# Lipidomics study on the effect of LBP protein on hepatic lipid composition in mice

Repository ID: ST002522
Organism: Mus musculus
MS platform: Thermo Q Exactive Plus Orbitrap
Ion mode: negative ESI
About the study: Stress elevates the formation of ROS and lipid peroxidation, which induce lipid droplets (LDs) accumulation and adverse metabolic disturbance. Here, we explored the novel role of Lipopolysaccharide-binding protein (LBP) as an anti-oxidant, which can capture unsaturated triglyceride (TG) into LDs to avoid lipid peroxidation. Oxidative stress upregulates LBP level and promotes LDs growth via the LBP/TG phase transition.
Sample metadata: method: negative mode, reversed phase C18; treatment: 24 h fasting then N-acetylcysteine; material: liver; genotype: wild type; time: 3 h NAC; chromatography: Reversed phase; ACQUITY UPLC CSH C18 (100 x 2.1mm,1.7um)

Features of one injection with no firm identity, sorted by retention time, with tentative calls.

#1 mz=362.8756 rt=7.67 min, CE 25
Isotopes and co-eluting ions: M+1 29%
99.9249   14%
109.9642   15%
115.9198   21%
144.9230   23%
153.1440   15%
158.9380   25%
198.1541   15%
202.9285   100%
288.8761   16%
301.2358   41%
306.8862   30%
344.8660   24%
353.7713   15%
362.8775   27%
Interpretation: Likely inorganic or metal-containing ion.

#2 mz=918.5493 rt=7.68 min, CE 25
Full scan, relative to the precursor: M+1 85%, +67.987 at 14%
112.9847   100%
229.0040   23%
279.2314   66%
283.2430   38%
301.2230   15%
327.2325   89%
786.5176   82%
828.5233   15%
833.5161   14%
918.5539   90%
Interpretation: Best ion formula, uncertain: C50H81NO12P-.

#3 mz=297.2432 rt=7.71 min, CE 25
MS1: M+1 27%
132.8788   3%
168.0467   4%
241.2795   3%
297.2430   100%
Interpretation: Best ion formula, uncertain: C18H33O3-. This scan alone may not settle the call.

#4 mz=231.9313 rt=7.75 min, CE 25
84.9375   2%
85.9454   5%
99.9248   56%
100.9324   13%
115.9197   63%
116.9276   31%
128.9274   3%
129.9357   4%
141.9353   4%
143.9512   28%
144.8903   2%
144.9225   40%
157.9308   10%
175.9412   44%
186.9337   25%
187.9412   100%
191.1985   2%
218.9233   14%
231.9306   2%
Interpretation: Likely inorganic or metal-containing ion.

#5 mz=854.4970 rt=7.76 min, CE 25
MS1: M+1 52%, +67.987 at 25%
107.0853   2%
121.1018   2%
140.0108   8%
152.9957   2%
196.0377   5%
229.1967   3%
230.0526   3%
279.1983   5%
279.2330   100% "C18H31O2-"
280.2343   3%
283.2431   37% "C21H31-"
296.3367   3%
301.2265   3%
303.2343   4%
327.2330   97% "C22H31O2-"
327.2771   4%
329.2511   3%
476.2777   15%
506.2665   3%
786.3446   4%
786.5092   95% "C45H73NO8P- loss of CHNaO2"
794.5580   8%
854.4947   3% "C46H74NNaO10P- (precursor)"
Interpretation: Probably PE 40:8, C45H74NO8P, as [M-H+HCOONa]-. This ion alone may not settle the call.

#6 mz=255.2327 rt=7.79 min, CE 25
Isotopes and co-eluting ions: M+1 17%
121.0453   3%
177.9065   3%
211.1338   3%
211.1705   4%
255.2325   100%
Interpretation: Best ion formula, uncertain: C16H31O2-. Possibly formed in the source.

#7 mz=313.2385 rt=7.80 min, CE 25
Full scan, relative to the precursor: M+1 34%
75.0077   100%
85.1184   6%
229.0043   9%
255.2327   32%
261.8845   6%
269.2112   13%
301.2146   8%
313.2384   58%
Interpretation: Likely formula C18H34O4 ([M-H]-, ion C18H33O4-).

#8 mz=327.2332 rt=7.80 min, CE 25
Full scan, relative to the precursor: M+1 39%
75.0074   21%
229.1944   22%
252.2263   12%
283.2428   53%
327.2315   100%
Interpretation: Best ion formula, uncertain: C22H31O2-. Possibly formed in the source.

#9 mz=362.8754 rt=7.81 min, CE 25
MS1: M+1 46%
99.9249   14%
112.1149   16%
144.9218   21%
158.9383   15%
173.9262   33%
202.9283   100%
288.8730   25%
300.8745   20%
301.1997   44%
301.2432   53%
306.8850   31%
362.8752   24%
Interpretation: Likely inorganic or metal-containing ion.

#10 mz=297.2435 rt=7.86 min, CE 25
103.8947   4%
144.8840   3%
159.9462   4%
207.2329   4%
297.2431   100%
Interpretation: Best ion formula, uncertain: C18H33O3-.

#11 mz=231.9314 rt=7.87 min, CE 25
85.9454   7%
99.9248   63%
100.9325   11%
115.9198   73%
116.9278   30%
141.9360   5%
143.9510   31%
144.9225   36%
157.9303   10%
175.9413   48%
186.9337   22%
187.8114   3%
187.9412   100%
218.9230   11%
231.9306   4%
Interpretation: Likely inorganic or metal-containing ion.

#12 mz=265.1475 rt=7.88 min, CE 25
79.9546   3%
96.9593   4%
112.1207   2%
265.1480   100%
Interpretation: Likely inorganic or metal-containing ion. This scan alone may not settle the call.

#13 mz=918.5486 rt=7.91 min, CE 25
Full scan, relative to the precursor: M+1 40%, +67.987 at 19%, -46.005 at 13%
110.9356   2%
112.9846   100% "C2H2NaO4-"
136.8628   2%
236.0517   2%
279.2330   2%
301.2125   6%
340.4024   2%
405.6892   2%
718.8044   3%
790.5408   3%
Interpretation: Best ion formula, uncertain: C48H82NNaO12P-. This ion alone may not settle the call.

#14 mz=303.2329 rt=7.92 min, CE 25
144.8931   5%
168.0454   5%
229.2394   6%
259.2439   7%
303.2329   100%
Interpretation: Best ion formula, uncertain: C20H31O2-. Possibly formed in the source.

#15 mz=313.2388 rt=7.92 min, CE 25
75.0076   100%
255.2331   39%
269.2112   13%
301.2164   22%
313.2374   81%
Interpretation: Likely formula C18H34O4 ([M-H]-, ion C18H33O4-).

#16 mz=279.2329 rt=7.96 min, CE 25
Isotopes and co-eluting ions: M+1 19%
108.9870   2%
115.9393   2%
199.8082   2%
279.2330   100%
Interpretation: Best ion formula, uncertain: C18H31O2-. Possibly formed in the source.

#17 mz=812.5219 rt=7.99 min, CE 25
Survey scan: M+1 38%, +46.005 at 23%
84.9459   2%
85.1085   2%
205.9824   2%
241.2169   21% "C15H29O2-"
248.1139   2%
259.2421   5% "C19H31-"
279.2331   3%
301.2160   8%
303.2329   100% "C20H31O2-"
303.2657   1%
329.2488   23% "C22H33O2-"
466.2935   4%
510.7869   2%
526.2830   2%
659.6133   2%
752.5235   34% "C42H75NO8P- loss of C3HNa"
812.5217   16% "C45H76NNaO8P- (precursor)"
Interpretation: Probably PE 40:6, C45H78NO8P, as [M+Na-2H]-. This ion alone may not settle the call.

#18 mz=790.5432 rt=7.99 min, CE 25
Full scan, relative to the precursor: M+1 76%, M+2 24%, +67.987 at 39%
78.9580   3%
153.9206   3%
159.1672   3%
168.0433   6% "C4H11NO4P-"
189.9173   3%
224.0687   4% "C7H15NO5P-"
229.1944   3%
231.0138   3%
253.2177   3%
255.2333   11% "C16H31O2-"
257.2249   4%
259.2424   6% "C19H31-"
279.2328   60% "C18H31O2-"
280.2378   3%
281.2467   7%
283.2426   23% "C21H31-"
301.2172   9% "C20H29O2-"
303.2330   100% "C20H31O2-"
327.2326   75% "C22H31O2-"
328.2368   5%
375.2312   30% "C19H36O5P-"
393.2409   9% "C19H38O6P-"
462.2954   7%
480.3116   14% "C30H42NO4-"
504.3126   10%
703.4748   10%
740.5274   7%
790.5380   73% "C45H77NO8P- (precursor)"
Interpretation: Likely formula C45H78NO8P ([M-H]-, ion C45H77NO8P-). Class: Glycerophospholipids.

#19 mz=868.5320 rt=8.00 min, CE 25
87.0075   16%
112.9846   100% "C2H2NaO4-"
182.2215   6%
301.1964   7% "C23H25-"
301.2321   18%
501.1578   7%
808.5582   7%
811.1387   7%
860.2417   8%
Interpretation: Best ion formula, uncertain: C44H80NNaO12P-. This ion alone may not settle the call.
